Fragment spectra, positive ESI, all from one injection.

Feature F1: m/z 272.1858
272.1861 100 C14H26NO4+ (precursor)
123.1171 29 C9H15+
84.0814 16 C5H10N+
81.0705 14 C6H9+
70.0659 13 C4H8N+
86.0971 12 C5H12N+
140.1435 9 C9H18N+
115.0393 8 C5H7O3+
121.0651 7 C8H9O+
129.1024 5
72.0815 4 C4H10N+
115.0756 4 C6H11O2+
172.1333 3 C9H18NO2+
116.0709 3 C5H10NO2+
95.0862 3 C7H11+
170.0602 2
102.0918 2 C5H12NO+
84.0451 2 C4H6NO+
175.1195 2
132.1019 2 C6H14NO2+
120.0811 1 C8H10N+
133.0496 1 C5H9O4+
Call: Tentatively CC1(C)CC(OC(=O)CCCC(=O)O)CC(C)(C)N1 (C14H25NO4, [M+H]+). Elutes at 467 s.
Structure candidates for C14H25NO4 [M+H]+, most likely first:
0.61 CC1(C)CC(OC(=O)CCCC(=O)O)CC(C)(C)N1
0.04 CC(CC(=O)OC1CC(C)(C)NC(C)(C)C1)C(=O)O
0.03 COC(=O)CCC(=O)OC1CC(C)(C)NC(C)(C)C1
0.32 something else

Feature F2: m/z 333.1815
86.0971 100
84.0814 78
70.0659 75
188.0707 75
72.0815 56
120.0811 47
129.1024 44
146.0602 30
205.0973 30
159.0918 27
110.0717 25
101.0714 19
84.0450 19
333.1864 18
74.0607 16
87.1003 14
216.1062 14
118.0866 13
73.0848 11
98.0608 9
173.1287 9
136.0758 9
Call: Low-mass fragments fit 173.1287 C8H17N2O2+, 159.0918 C10H11N2+, 136.0758 C8H10NO+, 129.1024 C6H13N2O+, 120.0811 C8H10N+, 118.0866 C5H12NO2+, 110.0717 C5H8N3+, 101.0714 C4H9N2O+, 98.0608 C5H8NO+, 86.0971 C5H12N+, 84.0814 C5H10N+, 84.0450 C4H6NO+, 74.0607 C3H8NO+, 72.0815 C4H10N+, 70.0659 C4H8N+. Commonly read as 159.0918 (tryptophan immonium), 120.0811 (phenylalanine immonium), 110.0717 (histidine immonium), though other structures fit. No confident formula. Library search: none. Elutes at 466 s.

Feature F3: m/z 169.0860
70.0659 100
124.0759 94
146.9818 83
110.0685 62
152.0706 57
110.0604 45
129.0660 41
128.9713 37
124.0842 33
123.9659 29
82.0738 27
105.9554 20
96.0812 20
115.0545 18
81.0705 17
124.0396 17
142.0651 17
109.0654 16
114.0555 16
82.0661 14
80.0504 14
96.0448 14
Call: Losses from the precursor: 3 H2O to 115.0545, C2H4O2 to 109.0654. Low-mass fragments fit 129.0660 C5H9N2O2+, 124.0759 C7H10NO+, 124.0396 C6H6NO2+, 114.0555 C5H8NO2+, 110.0604 C6H8NO+, 109.0654 C7H9O+, 96.0812 C6H10N+, 96.0448 C5H6NO+, 81.0705 C6H9+. No confident formula. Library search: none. Elutes at 468 s.

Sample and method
Run type: blank
Study: Streptomyces clavuligerus Lab
